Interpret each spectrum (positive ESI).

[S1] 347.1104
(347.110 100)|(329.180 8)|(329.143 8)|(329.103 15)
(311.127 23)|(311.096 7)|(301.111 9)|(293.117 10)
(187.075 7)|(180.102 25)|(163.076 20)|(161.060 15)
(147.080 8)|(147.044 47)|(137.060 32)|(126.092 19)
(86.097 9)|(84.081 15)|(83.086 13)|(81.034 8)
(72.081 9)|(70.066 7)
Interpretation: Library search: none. No confident formula. By mass alone: 137.060 C8H9O2+, 126.092 C7H12NO+, 86.097 C5H12N+, 84.081 C5H10N+, 83.086 C6H11+, 81.034 C5H5O+, 72.081 C4H10N+, 70.066 C4H8N+. Observed at 3.0 min.

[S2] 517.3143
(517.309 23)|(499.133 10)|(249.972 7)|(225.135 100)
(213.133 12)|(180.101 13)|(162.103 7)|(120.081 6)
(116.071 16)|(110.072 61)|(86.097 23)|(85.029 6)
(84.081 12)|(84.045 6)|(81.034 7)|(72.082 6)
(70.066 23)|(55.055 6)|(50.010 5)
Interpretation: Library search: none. No confident formula. By mass alone: 162.103 C9H12N3+, 120.081 C8H10N+, 116.071 C5H10NO2+, 110.072 C5H8N3+, 86.097 C5H12N+, 84.081 C5H10N+, 81.034 C5H5O+, 70.066 C4H8N+. Observed at 3.0 min.

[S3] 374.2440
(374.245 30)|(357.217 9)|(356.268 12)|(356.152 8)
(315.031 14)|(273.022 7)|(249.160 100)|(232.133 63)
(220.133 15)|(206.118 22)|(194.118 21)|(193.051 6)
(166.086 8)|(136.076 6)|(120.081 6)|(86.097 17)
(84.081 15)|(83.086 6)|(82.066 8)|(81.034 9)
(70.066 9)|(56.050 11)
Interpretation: Fragment formulas: 249.160 C14H21N2O2+, 232.133 C14H18NO2+. C21H32N3O3+; most likely C21H31N3O3 as [M+H]+. No structure assigned. (p = 0.80). Observed at 3.0 min.

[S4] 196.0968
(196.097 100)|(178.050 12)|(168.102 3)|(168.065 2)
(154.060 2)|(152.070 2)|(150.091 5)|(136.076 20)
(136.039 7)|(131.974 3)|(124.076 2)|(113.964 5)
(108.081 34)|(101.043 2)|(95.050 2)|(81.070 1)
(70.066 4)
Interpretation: Peaks explained: 150.091 C9H12NO+, 136.076 C8H10NO+, 136.039 C7H6NO2+, 108.081 C7H10N+. C10H14NO3+; most likely C10H13NO3 as [M+H]+. No structure assigned. (p = 0.86). Observed at 3.1 min.
Structure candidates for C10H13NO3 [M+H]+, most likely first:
  3-(5-formyl-2,4-dimethyl-1H-pyrrol-3-yl)propanoic acid, Cc1[nH]c(C=O)c(C)c1CCC(=O)O (0.47)
  3-(2-formyl-4,5-dimethyl-1H-pyrrol-3-yl)propanoic acid, Cc1[nH]c(C=O)c(CCC(=O)O)c1C (0.04)
  3-(4-ethyl-5-formyl-1H-pyrrol-3-yl)propanoic acid, CCc1c(CCC(=O)O)c[nH]c1C=O (0.03)
  3-(3-formyl-2,4-dimethylpyrrol-1-yl)propanoic acid, Cc1cn(CCC(=O)O)c(C)c1C=O (0.03)
  other (0.43)

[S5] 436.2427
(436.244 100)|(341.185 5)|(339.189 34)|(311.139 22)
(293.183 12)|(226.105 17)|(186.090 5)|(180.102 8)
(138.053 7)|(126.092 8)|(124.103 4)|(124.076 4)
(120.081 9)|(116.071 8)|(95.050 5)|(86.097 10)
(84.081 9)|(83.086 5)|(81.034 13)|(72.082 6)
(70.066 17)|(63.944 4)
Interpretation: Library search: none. No confident formula. By mass alone: 126.092 C7H12NO+, 120.081 C8H10N+, 116.071 C5H10NO2+, 86.097 C5H12N+, 84.081 C5H10N+, 83.086 C6H11+, 81.034 C5H5O+, 70.066 C4H8N+. Observed at 3.2 min.

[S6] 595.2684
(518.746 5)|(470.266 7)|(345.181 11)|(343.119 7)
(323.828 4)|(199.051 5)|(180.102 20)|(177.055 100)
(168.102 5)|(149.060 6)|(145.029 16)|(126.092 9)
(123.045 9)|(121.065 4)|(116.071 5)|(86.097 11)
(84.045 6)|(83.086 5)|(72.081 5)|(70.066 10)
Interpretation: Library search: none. Tentative formulas, best first: C29H43N2O9S+ (score 0.09, explains 74%). By mass alone: 123.045 C7H7O2+, 116.071 C5H10NO2+, 84.045 C4H6NO+, 72.081 C4H10N+. Observed at 3.2 min.

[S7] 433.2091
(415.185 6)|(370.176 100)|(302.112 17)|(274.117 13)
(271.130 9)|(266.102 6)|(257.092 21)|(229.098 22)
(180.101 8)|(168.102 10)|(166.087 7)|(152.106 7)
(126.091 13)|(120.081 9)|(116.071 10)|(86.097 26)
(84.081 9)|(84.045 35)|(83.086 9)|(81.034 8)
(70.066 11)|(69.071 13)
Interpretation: Fragments: 370.176 C20H24N3O4+, 86.097 C5H12N+, 84.045 C4H6NO+. Best ion formula, uncertain: C21H29N4O6+. (p = 0.81). Observed at 3.2 min.

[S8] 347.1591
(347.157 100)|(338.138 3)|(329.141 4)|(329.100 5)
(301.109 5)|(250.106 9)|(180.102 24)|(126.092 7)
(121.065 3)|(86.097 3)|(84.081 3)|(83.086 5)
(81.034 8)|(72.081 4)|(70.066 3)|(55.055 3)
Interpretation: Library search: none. No confident formula. By mass alone: 126.092 C7H12NO+, 121.065 C8H9O+, 86.097 C5H12N+, 84.081 C5H10N+, 83.086 C6H11+, 81.034 C5H5O+, 72.081 C4H10N+, 70.066 C4H8N+. Observed at 3.2 min.

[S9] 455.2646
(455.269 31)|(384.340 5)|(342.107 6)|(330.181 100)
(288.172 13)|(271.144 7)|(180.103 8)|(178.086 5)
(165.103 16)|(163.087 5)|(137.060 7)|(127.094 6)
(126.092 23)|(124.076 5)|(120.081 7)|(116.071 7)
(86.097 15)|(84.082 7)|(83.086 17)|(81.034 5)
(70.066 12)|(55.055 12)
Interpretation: Peaks explained: 330.181 C18H24N3O3+, 165.103 C9H13N2O+, 126.092 C7H12NO+, 83.086 C6H11+. C25H35N4O4+; most likely C25H34N4O4 as [M+H]+. No structure assigned. (p = 0.76). Observed at 3.3 min.
Structure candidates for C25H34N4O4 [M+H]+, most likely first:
  O=C(NC1CCCCC1)N(CCN1CCCC1)Cc1cc2cc3c(cc2[nH]c1=O)OCCO3 (0.07)
  C=CCCCC1NC(=O)C2CCCCN2C(=O)C(Cc2ccccc2)NC(=O)C(C)NC1=O (0.05)
  other (0.88)

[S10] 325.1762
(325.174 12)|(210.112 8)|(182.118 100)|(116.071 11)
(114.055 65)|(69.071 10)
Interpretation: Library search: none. Tentative formulas, best first: C16H25N2O5+ (score 0.15, explains 78%). By mass alone: 116.071 C5H10NO2+, 114.055 C5H8NO2+, 69.071 C5H9+. Observed at 3.3 min.

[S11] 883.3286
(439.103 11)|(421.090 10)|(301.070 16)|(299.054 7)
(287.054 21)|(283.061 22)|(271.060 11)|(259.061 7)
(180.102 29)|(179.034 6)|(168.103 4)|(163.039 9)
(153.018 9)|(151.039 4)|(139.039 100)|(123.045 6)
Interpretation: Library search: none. No confident formula. By mass alone: 139.039 C7H7O3+, 123.045 C7H7O2+. Observed at 3.3 min.

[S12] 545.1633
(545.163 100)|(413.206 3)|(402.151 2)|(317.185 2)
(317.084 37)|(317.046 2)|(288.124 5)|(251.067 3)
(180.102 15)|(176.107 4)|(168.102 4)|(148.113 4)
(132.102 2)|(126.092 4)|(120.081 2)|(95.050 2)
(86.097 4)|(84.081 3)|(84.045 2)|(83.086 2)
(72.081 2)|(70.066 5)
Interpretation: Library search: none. Tentative formulas, best first: C19H33N2O14S+ (score 0.17, explains 89%). By mass alone: 148.113 C10H14N+, 126.092 C7H12NO+, 120.081 C8H10N+, 95.050 C6H7O+, 86.097 C5H12N+, 84.081 C5H10N+, 83.086 C6H11+, 70.066 C4H8N+. Observed at 3.3 min.

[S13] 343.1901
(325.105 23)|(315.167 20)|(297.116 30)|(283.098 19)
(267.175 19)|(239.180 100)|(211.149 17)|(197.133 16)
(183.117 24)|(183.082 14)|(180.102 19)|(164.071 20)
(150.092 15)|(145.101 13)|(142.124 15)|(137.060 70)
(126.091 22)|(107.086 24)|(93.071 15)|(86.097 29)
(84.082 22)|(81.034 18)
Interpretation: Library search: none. No confident formula. Precursor loses C5H8O4 to 211.149, C6H10O4 to 197.133. By mass alone: 150.092 C9H12NO+, 145.101 C11H13+, 126.091 C7H12NO+, 107.086 C8H11+, 93.071 C7H9+. Observed at 3.3 min.

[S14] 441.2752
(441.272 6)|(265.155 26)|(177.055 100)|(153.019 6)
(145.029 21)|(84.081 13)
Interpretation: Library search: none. Tentative formulas, best first: C26H37N2O4+ (score 0.73, explains 96%). Top candidate: [M+H]+ of C26H36N2O4. Under C26H37N2O4+: peaks explained: 265.155 C14H21N2O3+, 177.055 C10H9O3+, 145.029 C9H5O2+. Observed at 3.4 min.

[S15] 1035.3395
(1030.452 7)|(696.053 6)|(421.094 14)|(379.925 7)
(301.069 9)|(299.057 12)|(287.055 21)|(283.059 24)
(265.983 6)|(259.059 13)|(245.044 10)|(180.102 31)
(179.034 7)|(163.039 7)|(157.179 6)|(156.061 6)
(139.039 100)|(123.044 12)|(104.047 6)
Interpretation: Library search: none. No confident formula. By mass alone: 139.039 C7H7O3+, 123.044 C7H7O2+. Observed at 3.5 min.

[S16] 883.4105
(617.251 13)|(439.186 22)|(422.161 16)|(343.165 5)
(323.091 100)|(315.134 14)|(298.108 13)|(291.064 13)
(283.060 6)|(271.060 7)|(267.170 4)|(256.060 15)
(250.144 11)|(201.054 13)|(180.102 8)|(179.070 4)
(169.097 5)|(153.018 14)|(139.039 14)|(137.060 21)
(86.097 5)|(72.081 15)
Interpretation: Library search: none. No confident formula. By mass alone: 169.097 C8H13N2O2+, 139.039 C7H7O3+, 72.081 C4H10N+. Observed at 3.5 min.

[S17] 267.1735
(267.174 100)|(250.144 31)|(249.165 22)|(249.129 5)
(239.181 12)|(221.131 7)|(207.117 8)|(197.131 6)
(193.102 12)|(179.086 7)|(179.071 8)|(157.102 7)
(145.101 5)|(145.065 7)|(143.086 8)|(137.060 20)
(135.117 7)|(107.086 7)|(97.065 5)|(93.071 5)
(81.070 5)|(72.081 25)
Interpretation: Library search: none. No confident formula. Precursor loses H2O to 249.165, C2H6O to 221.131. By mass alone: 157.102 C12H13+, 143.086 C11H11+, 135.117 C10H15+, 107.086 C8H11+, 97.065 C6H9O+, 93.071 C7H9+, 81.070 C6H9+, 72.081 C4H10N+. Observed at 3.5 min.

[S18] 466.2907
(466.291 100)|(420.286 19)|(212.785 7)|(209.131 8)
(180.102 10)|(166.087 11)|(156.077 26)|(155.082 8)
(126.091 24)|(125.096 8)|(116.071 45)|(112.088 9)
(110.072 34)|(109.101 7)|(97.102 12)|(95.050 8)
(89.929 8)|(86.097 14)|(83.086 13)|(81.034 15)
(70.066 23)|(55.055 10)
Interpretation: Peaks explained: 116.071 C5H10NO2+, 110.072 C5H8N3+. Best ion formula, uncertain: C24H40N3O6+. (p = 0.74). Observed at 3.5 min.

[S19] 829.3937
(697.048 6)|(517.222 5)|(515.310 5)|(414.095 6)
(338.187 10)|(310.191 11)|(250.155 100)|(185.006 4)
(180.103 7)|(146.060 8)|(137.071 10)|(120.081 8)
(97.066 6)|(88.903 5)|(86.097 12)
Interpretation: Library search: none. No confident formula. By mass alone: 137.071 C7H9N2O+, 120.081 C8H10N+, 86.097 C5H12N+. Observed at 3.7 min.

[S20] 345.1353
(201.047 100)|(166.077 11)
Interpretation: Likely De(carboxymethoxy) cetirizine acetic acid, O=C(O)CN1CCN(C(c2ccccc2)c2ccc(Cl)cc2)CC1 (C19H21ClN2O2, [M+H]+). Likely class: Benzene and substituted derivatives. (p = 0.74). Observed at 3.7 min.
Structure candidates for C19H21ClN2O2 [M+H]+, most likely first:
  De(carboxymethoxy) cetirizine acetic acid, O=C(O)CN1CCN(C(c2ccccc2)c2ccc(Cl)cc2)CC1 (0.74)
  other (0.26)

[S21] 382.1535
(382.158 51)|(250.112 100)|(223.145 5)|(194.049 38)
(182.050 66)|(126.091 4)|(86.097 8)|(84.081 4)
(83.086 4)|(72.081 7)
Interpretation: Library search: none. No confident formula. Precursor loses C5H8O4 to 250.112. By mass alone: 86.097 C5H12N+, 72.081 C4H10N+. Observed at 3.7 min.

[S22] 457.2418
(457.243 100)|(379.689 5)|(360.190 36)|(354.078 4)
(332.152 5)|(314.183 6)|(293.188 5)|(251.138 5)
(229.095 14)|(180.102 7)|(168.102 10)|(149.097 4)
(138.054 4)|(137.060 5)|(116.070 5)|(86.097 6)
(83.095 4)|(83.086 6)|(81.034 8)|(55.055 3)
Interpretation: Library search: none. No confident formula. By mass alone: 149.097 C10H13O+, 137.060 C8H9O2+, 116.070 C5H10NO2+, 86.097 C5H12N+, 83.086 C6H11+, 81.034 C5H5O+. Observed at 3.8 min.

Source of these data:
Organism or sample type: Homo sapiens
Instrument: Q Exactive
Method: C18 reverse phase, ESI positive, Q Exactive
Extract: methanol-water (1:1)
Time: visit T1
Clinical group: rheumatoid arthritis
Treatment: anti-inflammatory diet
Material: feces
Study: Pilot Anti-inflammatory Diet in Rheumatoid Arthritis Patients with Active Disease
Tags: rheumatoid arthritis, diet
